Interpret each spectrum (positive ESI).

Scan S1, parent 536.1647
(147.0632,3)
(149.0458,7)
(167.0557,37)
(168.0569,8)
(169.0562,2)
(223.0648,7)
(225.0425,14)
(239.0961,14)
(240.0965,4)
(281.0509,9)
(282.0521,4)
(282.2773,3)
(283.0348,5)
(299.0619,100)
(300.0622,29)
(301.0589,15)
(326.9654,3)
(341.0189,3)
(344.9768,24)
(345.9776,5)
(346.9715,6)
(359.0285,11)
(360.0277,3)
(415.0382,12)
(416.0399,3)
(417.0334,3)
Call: Likely siloxane background ion. Estimated probability 0.95. tR 11.9 min.

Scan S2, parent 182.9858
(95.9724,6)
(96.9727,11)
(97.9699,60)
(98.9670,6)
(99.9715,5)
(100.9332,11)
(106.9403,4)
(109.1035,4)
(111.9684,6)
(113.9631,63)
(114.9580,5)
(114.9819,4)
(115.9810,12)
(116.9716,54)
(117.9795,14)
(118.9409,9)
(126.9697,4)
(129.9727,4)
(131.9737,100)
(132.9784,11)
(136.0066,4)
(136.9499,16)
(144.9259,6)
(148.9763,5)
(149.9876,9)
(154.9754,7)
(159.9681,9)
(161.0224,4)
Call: Likely inorganic or metal-containing ion. Estimated probability 0.80. tR 0.8 min.

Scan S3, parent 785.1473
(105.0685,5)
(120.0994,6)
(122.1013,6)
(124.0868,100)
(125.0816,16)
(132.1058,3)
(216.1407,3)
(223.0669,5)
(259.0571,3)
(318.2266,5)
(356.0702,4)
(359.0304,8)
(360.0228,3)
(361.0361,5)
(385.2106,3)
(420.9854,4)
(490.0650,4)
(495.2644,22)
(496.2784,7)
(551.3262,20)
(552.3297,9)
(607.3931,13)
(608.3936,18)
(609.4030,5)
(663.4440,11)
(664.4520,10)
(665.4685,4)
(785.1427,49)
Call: Small ions: 125.0816 C5H9N4+, 124.0868 C6H10N3+. No confident formula. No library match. tR 9.7 min.

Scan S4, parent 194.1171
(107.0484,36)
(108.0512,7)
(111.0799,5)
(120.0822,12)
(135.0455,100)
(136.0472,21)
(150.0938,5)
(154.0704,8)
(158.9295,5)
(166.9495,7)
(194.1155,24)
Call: The ion is C11H16NO2+. This scan alone may not settle the call. tR 1.2 min.

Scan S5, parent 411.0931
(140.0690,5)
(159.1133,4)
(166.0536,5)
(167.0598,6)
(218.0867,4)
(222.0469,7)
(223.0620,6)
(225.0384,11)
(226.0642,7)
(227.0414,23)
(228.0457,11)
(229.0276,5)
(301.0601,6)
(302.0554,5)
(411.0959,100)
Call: No confident formula. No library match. tR 8.6 min.

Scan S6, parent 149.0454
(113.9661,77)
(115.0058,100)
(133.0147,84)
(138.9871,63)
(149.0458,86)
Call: Ion formula probably C6H13S2+. Some main peaks are unassigned, so the spectrum may be mixed. tR 5.4 min.

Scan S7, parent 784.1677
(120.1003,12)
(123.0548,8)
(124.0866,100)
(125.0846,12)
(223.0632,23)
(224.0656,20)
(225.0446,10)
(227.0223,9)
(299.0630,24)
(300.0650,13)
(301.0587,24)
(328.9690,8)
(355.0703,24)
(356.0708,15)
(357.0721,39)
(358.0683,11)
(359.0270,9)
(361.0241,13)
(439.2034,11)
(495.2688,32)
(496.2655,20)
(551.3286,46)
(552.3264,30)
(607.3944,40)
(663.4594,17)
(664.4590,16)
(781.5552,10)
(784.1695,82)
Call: Small ions: 124.0866 C6H10N3+. No confident formula. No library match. tR 10.2 min.

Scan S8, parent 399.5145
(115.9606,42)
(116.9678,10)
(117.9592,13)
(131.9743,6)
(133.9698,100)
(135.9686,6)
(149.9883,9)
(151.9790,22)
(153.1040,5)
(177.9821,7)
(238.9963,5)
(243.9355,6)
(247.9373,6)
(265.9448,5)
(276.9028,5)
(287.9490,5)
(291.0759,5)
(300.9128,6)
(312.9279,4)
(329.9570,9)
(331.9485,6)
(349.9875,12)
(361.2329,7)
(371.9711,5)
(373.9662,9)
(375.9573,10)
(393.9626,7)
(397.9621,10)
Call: Likely inorganic or metal-containing ion. Estimated probability 0.65. tR 13.4 min.

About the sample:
MS platform: maXis
Run type: blank
Method: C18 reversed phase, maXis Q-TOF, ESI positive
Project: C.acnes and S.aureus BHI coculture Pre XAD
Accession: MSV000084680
